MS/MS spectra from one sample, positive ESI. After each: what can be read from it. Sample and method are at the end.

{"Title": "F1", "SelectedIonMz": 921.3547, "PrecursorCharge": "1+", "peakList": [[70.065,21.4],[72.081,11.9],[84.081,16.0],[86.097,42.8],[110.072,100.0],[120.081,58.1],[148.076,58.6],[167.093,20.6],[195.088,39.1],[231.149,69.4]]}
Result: By mass alone: 167.093 C7H11N4O+, 120.081 C8H10N+, 110.072 C5H8N3+, 86.097 C5H12N+, 84.081 C5H10N+, 72.081 C4H10N+, 70.065 C4H8N+. Formula: undetermined. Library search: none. RT 3.6 min.

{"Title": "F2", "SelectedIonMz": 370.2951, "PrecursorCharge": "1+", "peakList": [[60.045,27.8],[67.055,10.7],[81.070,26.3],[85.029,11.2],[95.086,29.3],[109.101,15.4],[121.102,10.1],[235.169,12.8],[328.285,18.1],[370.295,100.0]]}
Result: Ion formula probably C21H40NO4+. Confidence 0.57. RT 5.1 min.
Peaks:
m/z 60.045 C2H6NO+
m/z 67.055 C5H7+
m/z 81.070 C6H9+
m/z 85.029 C4H5O2+
m/z 95.086 C7H11+
m/z 109.101 C8H13+
m/z 121.102 C9H13+
m/z 328.285 C19H38NO3+ (C2H2O lost)
m/z 370.295 precursor

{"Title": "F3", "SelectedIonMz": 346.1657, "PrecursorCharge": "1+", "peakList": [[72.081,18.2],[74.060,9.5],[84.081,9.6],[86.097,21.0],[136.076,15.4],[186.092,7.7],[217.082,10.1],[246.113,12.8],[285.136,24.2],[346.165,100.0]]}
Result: By mass alone: 136.076 C8H10NO+, 86.097 C5H12N+, 84.081 C5H10N+, 74.060 C3H8NO+, 72.081 C4H10N+. Tentative formulas, best first: C19H24NO5+, score 0.50. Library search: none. RT 1.1 min.

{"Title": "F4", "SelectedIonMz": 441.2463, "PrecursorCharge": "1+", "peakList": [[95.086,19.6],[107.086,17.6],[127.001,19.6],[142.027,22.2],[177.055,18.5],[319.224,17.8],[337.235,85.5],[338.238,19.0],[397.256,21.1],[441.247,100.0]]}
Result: Losses from the precursor: CO2 to 397.256. By mass alone: 107.086 C8H11+, 95.086 C7H11+. Formula: undetermined. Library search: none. RT 3.9 min.

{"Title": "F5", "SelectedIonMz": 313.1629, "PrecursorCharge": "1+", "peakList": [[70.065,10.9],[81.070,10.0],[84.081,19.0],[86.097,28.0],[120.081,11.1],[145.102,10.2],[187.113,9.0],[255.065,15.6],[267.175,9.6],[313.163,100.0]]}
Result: By mass alone: 145.102 C11H13+, 120.081 C8H10N+, 86.097 C5H12N+, 84.081 C5H10N+, 81.070 C6H9+, 70.065 C4H8N+. Formula: undetermined. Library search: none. RT 2.7 min.

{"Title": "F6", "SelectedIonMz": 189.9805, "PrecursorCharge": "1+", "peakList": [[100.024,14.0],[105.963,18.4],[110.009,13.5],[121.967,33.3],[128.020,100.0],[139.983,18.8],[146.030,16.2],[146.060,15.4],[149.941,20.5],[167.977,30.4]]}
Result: Reads as inorganic or metal-containing ion. Confidence 0.80. RT 0.2 min.

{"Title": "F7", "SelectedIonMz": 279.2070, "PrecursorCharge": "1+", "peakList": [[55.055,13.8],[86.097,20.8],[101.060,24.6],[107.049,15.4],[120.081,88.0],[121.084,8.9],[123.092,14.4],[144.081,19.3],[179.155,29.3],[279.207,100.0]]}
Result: Ion formula probably C16H27N2O2+. Confidence 0.84. RT 2.8 min.
Peaks:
m/z 55.055 C4H7+
m/z 86.097 C5H12N+ (C11H15NO2 lost)
m/z 101.060 C5H9O2+ (C11H18N2 lost)
m/z 107.049 C7H7O+ (C9H20N2O lost)
m/z 120.081 C8H10N+ (C8H17NO2 lost)
m/z 123.092 C7H11N2+ (C9H16O2 lost)
m/z 144.081 C10H10N+ (C6H17NO2 lost)
m/z 179.155 C11H19N2+ (C5H8O2 lost)
m/z 279.207 precursor

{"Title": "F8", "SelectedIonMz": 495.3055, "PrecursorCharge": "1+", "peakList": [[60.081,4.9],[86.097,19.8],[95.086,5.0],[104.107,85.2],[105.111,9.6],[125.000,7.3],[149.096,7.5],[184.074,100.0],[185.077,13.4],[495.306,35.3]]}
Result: By mass alone: 149.096 C10H13O+, 104.107 C5H14NO+, 86.097 C5H12N+. Formula: undetermined. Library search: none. RT 5.0 min.

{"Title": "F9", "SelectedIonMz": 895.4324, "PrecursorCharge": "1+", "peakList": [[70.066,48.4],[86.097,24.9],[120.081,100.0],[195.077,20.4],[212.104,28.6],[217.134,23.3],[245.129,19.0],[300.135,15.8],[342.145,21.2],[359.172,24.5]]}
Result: C42H59N10O12+; most likely C42H58N10O12 as [M+H]+. No structure assigned. Confidence 0.80. RT 2.9 min.
Peaks:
m/z 70.066 C4H8N+
m/z 86.097 C5H12N+
m/z 120.081 C8H10N+
m/z 195.077 C9H11N2O3+
m/z 212.104 C9H14N3O3+
m/z 217.134 C13H17N2O+
m/z 245.129 C14H17N2O2+
m/z 300.135 C16H18N3O3+
m/z 342.145 C18H20N3O4+

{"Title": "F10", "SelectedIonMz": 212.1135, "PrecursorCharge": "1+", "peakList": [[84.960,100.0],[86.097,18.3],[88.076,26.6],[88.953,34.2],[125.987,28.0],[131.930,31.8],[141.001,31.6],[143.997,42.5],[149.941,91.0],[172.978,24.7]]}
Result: By mass alone: 88.076 C4H10NO+. Formula: undetermined. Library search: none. RT 8.4 min.

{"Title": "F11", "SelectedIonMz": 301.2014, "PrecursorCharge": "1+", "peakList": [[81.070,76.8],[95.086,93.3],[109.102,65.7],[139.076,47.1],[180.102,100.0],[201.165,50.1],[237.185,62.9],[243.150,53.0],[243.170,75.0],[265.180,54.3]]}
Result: Losses from the precursor: 2 H2O to 265.180, CH2O2 + H2O to 237.185. By mass alone: 139.076 C8H11O2+, 109.102 C8H13+, 95.086 C7H11+, 81.070 C6H9+. Formula: undetermined. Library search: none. RT 4.0 min.

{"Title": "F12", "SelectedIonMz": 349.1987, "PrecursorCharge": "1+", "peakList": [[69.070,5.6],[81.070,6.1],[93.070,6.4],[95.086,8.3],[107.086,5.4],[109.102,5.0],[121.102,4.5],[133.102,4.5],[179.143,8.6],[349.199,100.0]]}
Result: C18H30NaO5+; most likely C18H30O5 as [M+Na]+. No structure assigned. Another ion of the same compound would help confirm this. Confidence 0.75. RT 5.0 min.
Peaks:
m/z 69.070 C5H9+
m/z 81.070 C6H9+
m/z 93.070 C7H9+
m/z 95.086 C7H11+
m/z 107.086 C8H11+
m/z 109.102 C8H13+
m/z 121.102 C9H13+
m/z 133.102 C10H13+
m/z 179.143 C12H19O+ (C6H11NaO4 lost)
m/z 349.199 precursor

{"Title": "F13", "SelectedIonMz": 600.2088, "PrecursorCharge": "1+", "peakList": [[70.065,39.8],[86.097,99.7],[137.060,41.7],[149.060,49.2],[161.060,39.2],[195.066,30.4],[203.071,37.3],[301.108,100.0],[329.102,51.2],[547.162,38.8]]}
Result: Ion formula probably C30H34NO12+. Confidence 0.88. RT 3.4 min.
Peaks:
m/z 137.060 C8H9O2+
m/z 149.060 C9H9O2+
m/z 161.060 C10H9O2+
m/z 195.066 C10H11O4+
m/z 203.071 C12H11O3+
m/z 301.108 C17H17O5+
m/z 329.102 C18H17O6+
m/z 547.162 C30H27O10+ (2 H2O + NH3 lost)

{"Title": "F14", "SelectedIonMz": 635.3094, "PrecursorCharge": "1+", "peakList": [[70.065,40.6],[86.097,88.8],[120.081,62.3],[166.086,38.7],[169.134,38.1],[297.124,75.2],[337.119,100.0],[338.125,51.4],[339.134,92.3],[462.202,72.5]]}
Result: C34H43N4O8+; most likely C34H42N4O8 as [M+H]+. No structure assigned. Confidence 0.90. RT 3.3 min.
Ranked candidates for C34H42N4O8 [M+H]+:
CCC1=C(C)C(Cc2[nH]c(C3c4[nH]c(CC5NC(=O)C(C)=C5CCO)c(C)c4C(=O)C3C(=O)OC)c(CCC(=O)O)c2C)NC1=O (in silico): 12%
not listed: 88%
Peaks:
m/z 70.065 C4H8N+
m/z 86.097 C5H12N+
m/z 120.081 C8H10N+
m/z 166.086 C9H12NO2+
m/z 169.134 C9H17N2O+
m/z 297.124 C17H17N2O3+
m/z 337.119 C19H17N2O4+
m/z 338.125 C16H20NO7+
m/z 339.134 C19H19N2O4+
m/z 462.202 C26H28N3O5+ (C8H15NO3 lost)

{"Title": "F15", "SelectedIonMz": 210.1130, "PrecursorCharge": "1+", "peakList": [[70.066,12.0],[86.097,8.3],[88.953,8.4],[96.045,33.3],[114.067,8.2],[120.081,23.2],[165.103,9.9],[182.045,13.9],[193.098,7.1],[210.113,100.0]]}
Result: Ion formula probably C11H16NO3+. Confidence 0.78. RT 1.5 min.
Peaks:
m/z 70.066 C4H8N+ (C7H8O3 lost)
m/z 86.097 C5H12N+ (C6H4O3 lost)
m/z 96.045 C5H6NO+ (C6H10O2 lost)
m/z 120.081 C8H10N+ (C3H6O3 lost)
m/z 210.113 precursor

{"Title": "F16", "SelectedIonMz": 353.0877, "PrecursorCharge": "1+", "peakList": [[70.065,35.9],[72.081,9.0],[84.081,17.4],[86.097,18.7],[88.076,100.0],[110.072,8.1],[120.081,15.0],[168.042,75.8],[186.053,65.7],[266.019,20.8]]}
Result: Reads as metal adduct ion. Confidence 0.54. RT 2.3 min.

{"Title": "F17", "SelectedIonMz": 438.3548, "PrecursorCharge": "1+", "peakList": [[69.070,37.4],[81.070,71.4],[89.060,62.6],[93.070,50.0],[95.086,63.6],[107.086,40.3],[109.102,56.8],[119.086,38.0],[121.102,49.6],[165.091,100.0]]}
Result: By mass alone: 165.091 C10H13O2+, 121.102 C9H13+, 119.086 C9H11+, 109.102 C8H13+, 107.086 C8H11+, 95.086 C7H11+, 93.070 C7H9+, 89.060 C4H9O2+, 81.070 C6H9+, 69.070 C5H9+. Formula: undetermined. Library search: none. RT 5.6 min.

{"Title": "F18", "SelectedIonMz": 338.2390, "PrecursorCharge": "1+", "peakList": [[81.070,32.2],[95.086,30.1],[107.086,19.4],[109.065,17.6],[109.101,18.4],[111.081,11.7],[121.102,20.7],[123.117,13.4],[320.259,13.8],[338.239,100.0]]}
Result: By mass alone: 123.117 C9H15+, 121.102 C9H13+, 111.081 C7H11O+, 109.101 C8H13+, 109.065 C7H9O+, 107.086 C8H11+, 95.086 C7H11+, 81.070 C6H9+. Formula: undetermined. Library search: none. RT 4.8 min.

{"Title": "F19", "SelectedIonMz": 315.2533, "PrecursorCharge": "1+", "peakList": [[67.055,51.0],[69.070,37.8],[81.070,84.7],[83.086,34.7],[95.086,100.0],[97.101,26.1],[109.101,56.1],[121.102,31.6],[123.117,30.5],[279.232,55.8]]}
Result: A weak lead: FA 18:1;O2, C18H34O4, [M+H]+. Confidence 0.53. RT 5.5 min.
Peaks:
m/z 67.055 C5H7+
m/z 69.070 C5H9+
m/z 81.070 C6H9+
m/z 83.086 C6H11+
m/z 95.086 C7H11+
m/z 97.101 C7H13+
m/z 109.101 C8H13+
m/z 121.102 C9H13+ (C9H22O4 lost)
m/z 123.117 C9H15+ (C9H20O4 lost)
m/z 279.232 C18H31O2+ (2 H2O lost)

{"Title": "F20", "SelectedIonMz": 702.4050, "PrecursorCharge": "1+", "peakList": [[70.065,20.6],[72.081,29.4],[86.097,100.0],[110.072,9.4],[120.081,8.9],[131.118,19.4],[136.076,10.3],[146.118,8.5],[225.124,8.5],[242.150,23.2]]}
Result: By mass alone: 146.118 C7H16NO2+, 136.076 C8H10NO+, 131.118 C6H15N2O+, 120.081 C8H10N+, 110.072 C5H8N3+, 86.097 C5H12N+, 72.081 C4H10N+, 70.065 C4H8N+. Formula: undetermined. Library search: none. RT 2.7 min.

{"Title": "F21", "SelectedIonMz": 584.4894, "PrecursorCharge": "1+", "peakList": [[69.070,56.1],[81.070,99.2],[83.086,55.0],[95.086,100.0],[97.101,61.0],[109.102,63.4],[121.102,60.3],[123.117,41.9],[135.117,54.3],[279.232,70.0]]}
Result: C34H66NO6+; most likely C34H62O6 as [M+NH4]+. No structure assigned. Confidence 0.72. RT 5.8 min.
Peaks:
m/z 69.070 C5H9+
m/z 81.070 C6H9+
m/z 83.086 C6H11+
m/z 95.086 C7H11+
m/z 97.101 C7H13+
m/z 109.102 C8H13+
m/z 121.102 C9H13+
m/z 123.117 C9H15+
m/z 135.117 C10H15+
m/z 279.232 C18H31O2+

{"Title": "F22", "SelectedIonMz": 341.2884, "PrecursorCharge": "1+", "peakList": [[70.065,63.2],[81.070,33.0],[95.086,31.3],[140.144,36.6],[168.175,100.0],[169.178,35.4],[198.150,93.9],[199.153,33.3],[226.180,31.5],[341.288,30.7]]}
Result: Ion formula probably C20H38NO3+. What was isolated is the M+1 isotope of that ion. Confidence 0.77. RT 5.8 min.

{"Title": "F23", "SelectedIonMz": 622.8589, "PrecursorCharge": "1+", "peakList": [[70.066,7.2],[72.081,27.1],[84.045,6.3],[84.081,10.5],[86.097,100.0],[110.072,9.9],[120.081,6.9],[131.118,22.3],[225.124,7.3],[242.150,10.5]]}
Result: By mass alone: 131.118 C6H15N2O+, 120.081 C8H10N+, 110.072 C5H8N3+, 86.097 C5H12N+, 84.081 C5H10N+, 84.045 C4H6NO+, 72.081 C4H10N+, 70.066 C4H8N+. Formula: undetermined. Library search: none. RT 4.0 min.

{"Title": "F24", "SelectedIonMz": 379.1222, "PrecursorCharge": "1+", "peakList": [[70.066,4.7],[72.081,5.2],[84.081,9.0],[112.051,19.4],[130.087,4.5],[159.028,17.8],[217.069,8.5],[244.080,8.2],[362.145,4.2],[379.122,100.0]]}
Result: Losses from the precursor: C6H10O5 to 217.069. By mass alone: 130.087 C6H12NO2+, 112.051 C4H6N3O+, 84.081 C5H10N+, 72.081 C4H10N+, 70.066 C4H8N+. Formula: undetermined. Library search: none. RT 0.3 min.

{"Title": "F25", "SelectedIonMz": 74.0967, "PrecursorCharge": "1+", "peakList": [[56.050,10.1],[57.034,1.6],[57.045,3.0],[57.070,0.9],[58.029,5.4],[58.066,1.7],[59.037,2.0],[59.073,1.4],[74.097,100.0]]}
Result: C4H12N+; most likely C4H11N as [M+H]+. No structure assigned. RT 6.5 min.

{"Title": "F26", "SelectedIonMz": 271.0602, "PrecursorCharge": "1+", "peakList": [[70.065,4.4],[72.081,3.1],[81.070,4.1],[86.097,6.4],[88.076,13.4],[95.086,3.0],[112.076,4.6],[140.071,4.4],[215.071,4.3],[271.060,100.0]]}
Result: By mass alone: 140.071 C7H10NO2+, 112.076 C6H10NO+, 88.076 C4H10NO+, 86.097 C5H12N+, 72.081 C4H10N+, 70.065 C4H8N+. Formula: undetermined. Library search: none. RT 2.9 min.

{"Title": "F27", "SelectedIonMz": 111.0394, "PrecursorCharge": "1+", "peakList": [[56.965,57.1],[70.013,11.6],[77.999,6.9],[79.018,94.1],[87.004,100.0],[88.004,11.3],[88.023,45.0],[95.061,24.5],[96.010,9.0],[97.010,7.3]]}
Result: Formula: undetermined. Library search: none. RT 0.9 min.

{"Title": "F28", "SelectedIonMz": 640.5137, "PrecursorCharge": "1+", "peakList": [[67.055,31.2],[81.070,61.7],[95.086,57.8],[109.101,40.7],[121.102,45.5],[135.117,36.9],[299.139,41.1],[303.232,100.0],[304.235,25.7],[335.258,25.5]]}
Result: By mass alone: 135.117 C10H15+, 121.102 C9H13+, 109.101 C8H13+, 95.086 C7H11+, 81.070 C6H9+, 67.055 C5H7+. Tentative formulas, best first: C37H70NO7+, score 0.27. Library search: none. RT 5.9 min.

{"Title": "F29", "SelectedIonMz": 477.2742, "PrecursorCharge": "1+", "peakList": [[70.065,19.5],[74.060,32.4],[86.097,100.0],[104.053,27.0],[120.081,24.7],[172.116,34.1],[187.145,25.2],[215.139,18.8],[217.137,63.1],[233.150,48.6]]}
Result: Tentatively CCC(C)C(NC(=O)C(N)CCSC)C(=O)NC(C(=O)NC(CC(C)C)C(=O)O)C(C)O or a related isomer (C21H40N4O6S, [M+H]+). Likely class: Carboxylic acids and derivatives. Confidence 0.52. RT 2.7 min.
Peaks:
m/z 70.065 C4H8N+
m/z 74.060 C3H8NO+
m/z 86.097 C5H12N+
m/z 104.053 C4H10NS+
m/z 120.081 C8H10N+
m/z 172.116 C9H18NS+
m/z 187.145 C9H19N2O2+
m/z 215.139 C10H19N2O3+
m/z 217.137 C10H21N2OS+
m/z 233.150 C10H21N2O4+

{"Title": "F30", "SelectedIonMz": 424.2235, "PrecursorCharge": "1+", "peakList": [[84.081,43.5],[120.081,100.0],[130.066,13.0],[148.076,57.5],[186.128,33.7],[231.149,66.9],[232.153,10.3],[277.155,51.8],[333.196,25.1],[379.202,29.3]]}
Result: C24H30N3O4+; most likely C24H29N3O4 as [M+H]+. No structure assigned. Confidence 0.78. RT 4.5 min.
Peaks:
m/z 84.081 C5H10N+
m/z 120.081 C8H10N+
m/z 130.066 C9H8N+
m/z 148.076 C9H10NO+
m/z 186.128 C13H16N+
m/z 231.149 C14H19N2O+ (C10H11NO3 lost)
m/z 277.155 C15H21N2O3+ (C9H9NO lost)
m/z 333.196 C22H25N2O+ (C2H5NO3 lost)
m/z 379.202 C23H27N2O3+ (CH3NO lost)

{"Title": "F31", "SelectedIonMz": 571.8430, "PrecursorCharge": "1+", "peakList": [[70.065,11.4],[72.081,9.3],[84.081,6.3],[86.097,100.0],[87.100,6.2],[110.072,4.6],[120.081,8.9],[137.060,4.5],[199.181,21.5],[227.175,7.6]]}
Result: By mass alone: 120.081 C8H10N+, 86.097 C5H12N+, 84.081 C5H10N+, 72.081 C4H10N+, 70.065 C4H8N+. Formula: undetermined. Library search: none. RT 3.3 min.

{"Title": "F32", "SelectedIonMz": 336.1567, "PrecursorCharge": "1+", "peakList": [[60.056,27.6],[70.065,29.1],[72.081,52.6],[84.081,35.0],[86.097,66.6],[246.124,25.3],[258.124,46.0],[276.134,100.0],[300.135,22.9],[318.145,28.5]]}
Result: Tentative formulas, best first: C16H22N3O5+, score 0.53. The first would be C16H21N3O5 as [M+H]+. If C16H22N3O5+: peaks explained: 318.145 C16H20N3O4+, 300.135 C16H18N3O3+, 276.134 C14H18N3O3+, 258.124 C14H16N3O2+, 246.124 C13H16N3O2+, 86.097 C5H12N+, 84.081 C5H10N+, 72.081 C4H10N+, 70.065 C4H8N+. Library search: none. RT 1.3 min.

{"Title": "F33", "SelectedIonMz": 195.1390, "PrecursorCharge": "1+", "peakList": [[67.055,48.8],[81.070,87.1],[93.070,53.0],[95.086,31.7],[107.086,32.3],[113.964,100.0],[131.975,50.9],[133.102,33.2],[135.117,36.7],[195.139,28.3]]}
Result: The ion is C12H19O2+. Confidence 1.00. RT 3.8 min.
Peaks:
m/z 67.055 C5H7+ (C7H12O2 lost)
m/z 81.070 C6H9+ (C6H10O2 lost)
m/z 93.070 C7H9+ (C5H10O2 lost)
m/z 95.086 C7H11+ (C5H8O2 lost)
m/z 107.086 C8H11+ (C4H8O2 lost)
m/z 133.102 C10H13+ (C2H6O2 lost)
m/z 135.117 C10H15+ (C2H4O2 lost)
m/z 195.139 precursor

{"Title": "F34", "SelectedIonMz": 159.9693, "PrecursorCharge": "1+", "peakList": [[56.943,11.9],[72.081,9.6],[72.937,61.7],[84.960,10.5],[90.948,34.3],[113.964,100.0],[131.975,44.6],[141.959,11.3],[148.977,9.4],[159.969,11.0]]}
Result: Reads as inorganic or metal-containing ion. Confidence 0.80. RT 8.0 min.

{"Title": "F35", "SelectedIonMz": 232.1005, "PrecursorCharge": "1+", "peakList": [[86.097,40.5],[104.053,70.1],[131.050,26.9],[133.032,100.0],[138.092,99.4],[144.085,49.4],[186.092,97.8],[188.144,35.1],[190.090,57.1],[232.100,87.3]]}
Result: C10H18NO3S+; most likely C10H17NO3S as [M+H]+. No structure assigned. Likely class: Carboxylic acids and derivatives. Confidence 0.77. RT 2.9 min.
Peaks:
m/z 86.097 C5H12N+ (C5H6O3S lost)
m/z 104.053 C4H10NS+ (C6H8O3 lost)
m/z 131.050 C9H7O+ (CH11NO2S lost)
m/z 133.032 C5H9O2S+ (C5H9NO lost)
m/z 138.092 C8H12NO+ (C2H6O2S lost)
m/z 144.085 C7H14NS+ (C3H4O3 lost)
m/z 190.090 C8H16NO2S+ (C2H2O lost)
m/z 232.100 precursor

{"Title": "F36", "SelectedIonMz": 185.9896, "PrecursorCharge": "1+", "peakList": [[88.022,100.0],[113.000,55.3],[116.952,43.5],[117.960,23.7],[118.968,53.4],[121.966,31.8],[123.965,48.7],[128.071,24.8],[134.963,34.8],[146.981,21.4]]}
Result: Formula: undetermined. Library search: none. RT 6.2 min.

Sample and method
Organism or sample type: Mus musculus
Acquired on: Q Exactive
Material: feces
Title: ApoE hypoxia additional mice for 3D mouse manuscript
